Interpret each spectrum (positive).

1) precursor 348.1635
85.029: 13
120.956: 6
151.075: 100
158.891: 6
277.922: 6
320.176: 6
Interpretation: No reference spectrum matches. Formula candidates: C19H26NO3S+ (58% of fragment height). Low-mass fragments fit 151.075 C9H11O2+, 85.029 C4H5O2+. Observed at 0.9 min.

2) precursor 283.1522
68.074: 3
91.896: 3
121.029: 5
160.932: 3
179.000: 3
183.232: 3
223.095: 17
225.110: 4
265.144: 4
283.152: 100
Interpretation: Ion formula probably C13H24NaO5+. This scan alone may not settle the call. Observed at 1.0 min.
Peak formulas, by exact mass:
- 121.029 = C7H5O2+
- 223.095 = C10H16NaO4+
- 225.110 = C10H18NaO4+
- 283.152 = C13H24NaO5+ (precursor)

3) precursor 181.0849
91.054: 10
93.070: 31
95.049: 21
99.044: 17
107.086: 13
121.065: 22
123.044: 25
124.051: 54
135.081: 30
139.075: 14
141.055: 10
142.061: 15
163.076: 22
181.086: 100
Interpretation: Ion formula probably C10H13O3+. Observed at 1.0 min.
Peak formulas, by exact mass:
- 91.054 = C7H7+
- 93.070 = C7H9+
- 95.049 = C6H7O+
- 99.044 = C5H7O2+
- 107.086 = C8H11+
- 121.065 = C8H9O+
- 123.044 = C7H7O2+
- 135.081 = C9H11O+
- 139.075 = C8H11O2+
- 141.055 = C7H9O3+
- 163.076 = C10H11O2+
- 181.086 = C10H13O3+ (precursor)

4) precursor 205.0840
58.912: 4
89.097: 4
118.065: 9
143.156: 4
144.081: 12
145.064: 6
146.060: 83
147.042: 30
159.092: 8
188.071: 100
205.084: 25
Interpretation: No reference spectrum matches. No confident formula. Low-mass fragments fit 159.092 C10H11N2+. Observed at 1.1 min.

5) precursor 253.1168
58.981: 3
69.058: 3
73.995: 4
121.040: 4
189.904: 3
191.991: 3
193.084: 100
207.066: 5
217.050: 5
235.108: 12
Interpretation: Ion formula probably C10H18N2NaO4+. This scan alone may not settle the call. Observed at 1.2 min.
Peak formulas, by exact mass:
- 193.084 = C9H14NaO3+

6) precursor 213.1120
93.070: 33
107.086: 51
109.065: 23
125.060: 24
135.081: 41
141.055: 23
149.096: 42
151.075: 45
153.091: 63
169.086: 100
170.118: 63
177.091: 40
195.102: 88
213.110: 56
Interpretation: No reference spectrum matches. No confident formula. Neutral losses: H2O to 195.102, 2 H2O to 177.091, C2H4O2 to 153.091, CH2O2 + H2O to 149.096. Low-mass fragments fit 169.086 C9H13O3+, 153.091 C9H13O2+, 151.075 C9H11O2+, 149.096 C10H13O+, 135.081 C9H11O+, 125.060 C7H9O2+, 109.065 C7H9O+, 107.086 C8H11+, 93.070 C7H9+. Observed at 1.2 min.

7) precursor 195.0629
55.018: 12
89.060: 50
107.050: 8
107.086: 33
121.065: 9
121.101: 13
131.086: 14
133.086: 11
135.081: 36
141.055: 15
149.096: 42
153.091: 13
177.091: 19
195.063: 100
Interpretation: Ion formula probably C8H12NaO4+. Observed at 1.3 min.

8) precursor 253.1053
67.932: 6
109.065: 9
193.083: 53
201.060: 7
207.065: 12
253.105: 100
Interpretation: C11H18NaO5+; most likely C11H18O5 as [M+Na]+. No structure assigned. This scan alone may not settle the call. Observed at 1.3 min.
Peak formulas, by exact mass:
- 109.065 = C7H9O+
- 193.083 = C9H14NaO3+
- 253.105 = C11H18NaO5+ (precursor)

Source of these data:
Species: Homo sapiens
Instrument: Q Exactive
Run details: material: skin swab
Dataset: Pharm vs Control Skin study
Keywords: Skin, Metabolomics, Drugs
MassIVE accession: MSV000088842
